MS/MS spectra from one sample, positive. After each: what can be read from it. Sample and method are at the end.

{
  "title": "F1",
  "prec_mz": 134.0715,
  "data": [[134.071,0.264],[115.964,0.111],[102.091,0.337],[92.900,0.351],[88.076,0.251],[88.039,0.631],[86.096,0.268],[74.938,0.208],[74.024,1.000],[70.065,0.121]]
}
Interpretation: Ion formula C7H8N3+; adduct and structure open. A better scan would help confirm this. Much of the strong signal is not assigned to this ion. RT = 1.0 min

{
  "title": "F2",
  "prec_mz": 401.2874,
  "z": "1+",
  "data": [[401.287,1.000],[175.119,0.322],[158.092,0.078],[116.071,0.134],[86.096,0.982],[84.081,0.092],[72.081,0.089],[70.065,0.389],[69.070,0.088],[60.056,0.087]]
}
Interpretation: Tentatively Ile-Arg-Leu, CCC(C)C(N)C(=O)NC(CCCN=C(N)N)C(=O)NC(CC(C)C)C(=O)O or a related isomer (C18H36N6O4, [M+H]+). Class: Polypeptides. Confidence 0.52. RT = 1.4 min.
Fragment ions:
401.287: precursor
175.119: C6H15N4O2+
158.092: C6H12N3O2+
116.071: C5H10NO2+
86.096: C5H12N+
84.081: C5H10N+
72.081: C4H10N+
70.065: C4H8N+
69.070: C5H9+

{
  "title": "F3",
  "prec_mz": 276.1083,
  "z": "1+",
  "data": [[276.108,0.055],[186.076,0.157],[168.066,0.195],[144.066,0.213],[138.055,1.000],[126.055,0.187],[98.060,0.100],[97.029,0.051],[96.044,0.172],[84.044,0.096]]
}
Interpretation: [M+H-H2O]+ of C11H19NO8, probably N-Acetylmuramic Acid, CC(=O)NC1C(O)OC(CO)C(O)C1OC(C)C(=O)O. Class: Organooxygen compounds. Confidence 0.77. RT = 1.5 min.
Fragment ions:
276.108: precursor
186.076: C8H12NO4+ loss of C3H6O3
168.066: C8H10NO3+
144.066: C6H10NO3+
138.055: C7H8NO2+
126.055: C6H8NO2+
98.060: C5H8NO+
97.029: C5H5O2+
96.044: C5H6NO+
84.044: C4H6NO+
Ranked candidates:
N-Acetylmuramic Acid, CC(=O)NC1C(O)OC(CO)C(O)C1OC(C)C(=O)O as [M+H-H2O]+ (77%)
CC(O)=NC1C2OCC(O2)C(O)C1OC(C)C(=O)O as [M+H]+ (13%)
not listed (10%)

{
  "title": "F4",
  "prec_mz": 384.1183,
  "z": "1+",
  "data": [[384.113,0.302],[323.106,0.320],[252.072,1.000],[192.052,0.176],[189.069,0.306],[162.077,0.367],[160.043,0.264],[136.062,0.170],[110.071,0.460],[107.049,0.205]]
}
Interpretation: [M+H]+ of C14H17N5O8, probably S-N6-succinyladenosine, O=C(O)CC(Nc1ncnc2c1ncn2C1OC(CO)C(O)C1O)C(=O)O. Class: Purine nucleosides. Confidence 0.81. RT = 1.7 min.
Fragment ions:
384.113: precursor
110.071: C5H8N3+
107.049: C7H7O+
Ranked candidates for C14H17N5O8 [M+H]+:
S-N6-succinyladenosine, O=C(O)CC(Nc1ncnc2c1ncn2C1OC(CO)C(O)C1O)C(=O)O (81%)
not listed (19%)

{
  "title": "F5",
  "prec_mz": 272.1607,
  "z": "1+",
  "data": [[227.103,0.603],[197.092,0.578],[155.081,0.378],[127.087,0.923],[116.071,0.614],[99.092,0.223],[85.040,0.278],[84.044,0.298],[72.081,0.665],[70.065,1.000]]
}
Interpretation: Tentative composition C12H22N3O4+. Confidence 0.59. RT = 1.7 min.
Fragment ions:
227.103: C10H15N2O4+ loss of C2H7N
197.092: C9H13N2O3+ loss of C3H9NO
155.081: C7H11N2O2+
127.087: C6H11N2O+
116.071: C5H10NO2+
99.092: C5H11N2+
85.040: C3H5N2O+
84.044: C4H6NO+
72.081: C4H10N+
70.065: C4H8N+

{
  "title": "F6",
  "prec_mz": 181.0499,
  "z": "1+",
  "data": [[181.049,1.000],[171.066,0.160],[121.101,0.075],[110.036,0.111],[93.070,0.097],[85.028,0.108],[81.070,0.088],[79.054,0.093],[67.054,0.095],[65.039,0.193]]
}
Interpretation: Low-mass fragments fit 93.070 C7H9+, 85.028 C4H5O2+, 79.054 C6H7+, 67.054 C5H7+, 65.039 C5H5+. Formula: undetermined. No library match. RT = 1.8 min

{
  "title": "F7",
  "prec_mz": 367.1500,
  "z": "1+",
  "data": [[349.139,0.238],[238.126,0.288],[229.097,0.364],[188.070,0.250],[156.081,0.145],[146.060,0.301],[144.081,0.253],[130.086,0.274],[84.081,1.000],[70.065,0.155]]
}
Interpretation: Tentatively 1-beta-D-Glucopyranosyl-L-tryptophan, NC(Cc1cn(C2OC(CO)C(O)C(O)C2O)c2ccccc12)C(=O)O or a related isomer (C17H22N2O7, [M+H]+). Confidence 0.58. RT = 2.0 min.
Fragment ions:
349.139: C17H21N2O6+ loss of H2O
229.097: C13H13N2O2+
188.070: C11H10NO2+
156.081: C11H10N+
146.060: C9H8NO+
144.081: C10H10N+
130.086: C6H12NO2+
84.081: C5H10N+
70.065: C4H8N+
Ranked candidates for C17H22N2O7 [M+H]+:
1-beta-D-Glucopyranosyl-L-tryptophan, NC(Cc1cn(C2OC(CO)C(O)C(O)C2O)c2ccccc12)C(=O)O (36%)
Tryptophan 2-C-mannoside, NC(Cc1c(C2OC(CO)C(O)C(O)C2O)[nH]c2ccccc12)C(=O)O (6%)
not listed (58%)

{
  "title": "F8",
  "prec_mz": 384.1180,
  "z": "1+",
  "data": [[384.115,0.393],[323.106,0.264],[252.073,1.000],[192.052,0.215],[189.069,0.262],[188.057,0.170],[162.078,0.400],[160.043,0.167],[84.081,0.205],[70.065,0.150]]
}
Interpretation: Tentatively S-N6-succinyladenosine, O=C(O)CC(Nc1ncnc2c1ncn2C1OC(CO)C(O)C1O)C(=O)O (C14H17N5O8, [M+H]+). Class: Purine nucleosides. Confidence 0.63. RT = 2.4 min.
Fragment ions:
384.115: precursor
84.081: C5H10N+
70.065: C4H8N+
Ranked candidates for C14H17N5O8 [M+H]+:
S-N6-succinyladenosine, O=C(O)CC(Nc1ncnc2c1ncn2C1OC(CO)C(O)C1O)C(=O)O (63%)
O=C(O)CN(CC(=O)O)c1ncnc2c1ncn2C1OC(CO)C(O)C1O (4%)
not listed (33%)

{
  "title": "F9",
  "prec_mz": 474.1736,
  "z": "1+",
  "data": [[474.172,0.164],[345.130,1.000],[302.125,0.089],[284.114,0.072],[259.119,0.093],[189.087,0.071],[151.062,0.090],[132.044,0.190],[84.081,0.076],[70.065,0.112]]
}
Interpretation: [M+H]+ of C20H23N7O7, probably Folinic acid, Nc1nc(=O)c2c([nH]1)NCC(CNc1ccc(C(=O)NC(CCC(=O)O)C(=O)O)cc1)N2C=O. Confidence 0.70. RT = 2.8 min.
Fragment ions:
474.172: precursor
345.130: C15H17N6O4+
189.087: C7H13N2O4+
151.062: C6H7N4O+
132.044: C8H6NO+
84.081: C5H10N+
70.065: C4H8N+
Ranked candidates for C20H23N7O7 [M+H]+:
Folinic acid, Nc1nc(=O)c2c([nH]1)NCC(CNc1ccc(C(=O)NC(CCC(=O)O)C(=O)O)cc1)N2C=O (70%)
not listed (30%)

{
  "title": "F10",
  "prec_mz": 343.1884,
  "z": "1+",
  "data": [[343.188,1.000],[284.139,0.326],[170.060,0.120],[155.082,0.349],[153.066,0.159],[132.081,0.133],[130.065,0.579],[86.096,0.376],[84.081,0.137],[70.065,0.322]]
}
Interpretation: Likely formula C17H22N6O2 ([M+H]+, ion C17H23N6O2+). Confidence 0.88. RT = 2.8 min.
Fragment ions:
343.188: precursor
284.139: C16H18N3O2+ loss of CH5N3
170.060: C11H8NO+
155.082: C7H11N2O2+
153.066: C7H9N2O2+
132.081: C9H10N+
130.065: C9H8N+
86.096: C5H12N+
84.081: C5H10N+
70.065: C4H8N+
Ranked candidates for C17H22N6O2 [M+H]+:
NC(N)=NCCCC1NC(=O)C(Cc2c[nH]c3ccccc23)NC1=O (50%)
not listed (50%)

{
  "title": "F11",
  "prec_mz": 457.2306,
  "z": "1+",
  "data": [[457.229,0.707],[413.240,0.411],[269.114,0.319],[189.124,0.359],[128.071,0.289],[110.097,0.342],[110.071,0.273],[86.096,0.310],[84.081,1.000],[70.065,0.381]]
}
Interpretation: Tentative composition C20H33N4O8+. Another ion of the same compound would help confirm this. Confidence 0.52. RT = 3.0 min.
Fragment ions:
457.229: precursor
413.240: C19H33N4O6+ loss of CO2
269.114: C12H17N2O5+
189.124: C8H17N2O3+
128.071: C6H10NO2+
110.097: C7H12N+
110.071: C5H8N3+
86.096: C5H12N+
84.081: C5H10N+
70.065: C4H8N+

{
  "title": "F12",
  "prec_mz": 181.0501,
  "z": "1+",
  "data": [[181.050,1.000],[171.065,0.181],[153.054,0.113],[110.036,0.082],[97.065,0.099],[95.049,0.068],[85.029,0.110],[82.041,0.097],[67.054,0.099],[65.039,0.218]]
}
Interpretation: Precursor loses CO to 153.054, C3H2O3 to 95.049. Low-mass fragments fit 85.029 C4H5O2+, 67.054 C5H7+, 65.039 C5H5+. Formula: undetermined. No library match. RT = 3.0 min

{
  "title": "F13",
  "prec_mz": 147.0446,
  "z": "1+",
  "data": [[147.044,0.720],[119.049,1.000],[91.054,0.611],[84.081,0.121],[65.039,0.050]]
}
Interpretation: Precursor loses CO to 119.049. Low-mass fragments fit 91.054 C7H7+, 84.081 C5H10N+, 65.039 C5H5+. Often a marker: 91.054 (benzyl or tropylium); isomers are possible. Formula: undetermined. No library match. RT = 3.3 min

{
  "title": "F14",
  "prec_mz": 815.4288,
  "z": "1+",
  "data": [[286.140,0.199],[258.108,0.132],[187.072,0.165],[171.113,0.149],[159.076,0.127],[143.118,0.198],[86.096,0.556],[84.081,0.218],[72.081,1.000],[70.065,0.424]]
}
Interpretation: Tentative composition C34H59N10O13+. Confidence 0.69. RT = 3.6 min.
Fragment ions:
187.072: C7H11N2O4+
171.113: C8H15N2O2+
159.076: C6H11N2O3+
143.118: C7H15N2O+
86.096: C5H12N+
84.081: C5H10N+
72.081: C4H10N+
70.065: C4H8N+

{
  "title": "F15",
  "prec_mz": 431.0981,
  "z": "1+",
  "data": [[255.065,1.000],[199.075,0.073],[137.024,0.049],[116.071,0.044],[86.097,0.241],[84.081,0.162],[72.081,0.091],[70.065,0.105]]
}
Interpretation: Precursor loses C6H8O6 to 255.065. Low-mass fragments fit 86.097 C5H12N+, 84.081 C5H10N+, 72.081 C4H10N+, 70.065 C4H8N+. Often a marker: 86.097 (leucine or isoleucine immonium), 84.081 (lysine or pipecolate immonium); isomers are possible. Formula candidates: C15H20N4O9P+ (100% of fragment height). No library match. RT = 3.8 min

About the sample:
Organism or sample type: Mus musculus
Instrument: Q Exactive
Run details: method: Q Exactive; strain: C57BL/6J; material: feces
Title: Hyperglycemic Gut Antibiotic Resilience
MassIVE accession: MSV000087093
